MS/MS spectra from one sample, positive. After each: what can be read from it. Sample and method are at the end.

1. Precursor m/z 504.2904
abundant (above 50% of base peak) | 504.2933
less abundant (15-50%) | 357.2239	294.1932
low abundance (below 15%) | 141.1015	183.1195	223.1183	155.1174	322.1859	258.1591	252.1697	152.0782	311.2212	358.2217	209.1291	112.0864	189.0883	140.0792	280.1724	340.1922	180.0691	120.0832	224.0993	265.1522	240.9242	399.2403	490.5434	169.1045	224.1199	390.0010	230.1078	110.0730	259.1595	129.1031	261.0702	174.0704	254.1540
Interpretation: By mass alone: 155.1174 C8H15N2O+, 112.0864 C5H10N3+. Retention 170 s.

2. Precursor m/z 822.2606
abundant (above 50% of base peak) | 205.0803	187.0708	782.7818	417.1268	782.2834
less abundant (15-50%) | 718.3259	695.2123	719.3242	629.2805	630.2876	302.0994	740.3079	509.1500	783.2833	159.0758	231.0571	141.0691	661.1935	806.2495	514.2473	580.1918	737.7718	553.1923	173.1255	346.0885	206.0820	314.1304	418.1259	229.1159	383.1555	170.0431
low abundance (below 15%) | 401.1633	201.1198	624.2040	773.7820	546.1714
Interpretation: By mass alone: 159.0758 C6H11N2O3+, 141.0691 C11H9+. Retention 181 s.

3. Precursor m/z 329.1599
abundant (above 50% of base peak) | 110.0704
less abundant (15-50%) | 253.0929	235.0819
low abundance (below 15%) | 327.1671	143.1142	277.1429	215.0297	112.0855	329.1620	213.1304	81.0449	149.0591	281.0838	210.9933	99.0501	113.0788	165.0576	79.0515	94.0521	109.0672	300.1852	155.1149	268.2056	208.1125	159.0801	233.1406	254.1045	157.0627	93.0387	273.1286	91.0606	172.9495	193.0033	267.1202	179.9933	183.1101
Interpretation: Best ion formula, uncertain: C17H21N4O3+. Retention 183 s.
Peaks: 81.0449 = C4H5N2+; 110.0704 = C5H8N3+; 112.0855 = C5H10N3+; 149.0591 = C9H9O2+; 159.0801 = C11H11O+; 235.0819 = C10H11N4O3+ (C7H10 lost); 329.1620 = C17H21N4O3+ precursor

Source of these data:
Species: Mus musculus
MS platform: impact
Material: caecum tissue
Health: colorectal cancer
Extract: methanol-water (1:1)
Method: C18 RP-UHPLC, Bruker Maxis Impact, positive ESI
Title: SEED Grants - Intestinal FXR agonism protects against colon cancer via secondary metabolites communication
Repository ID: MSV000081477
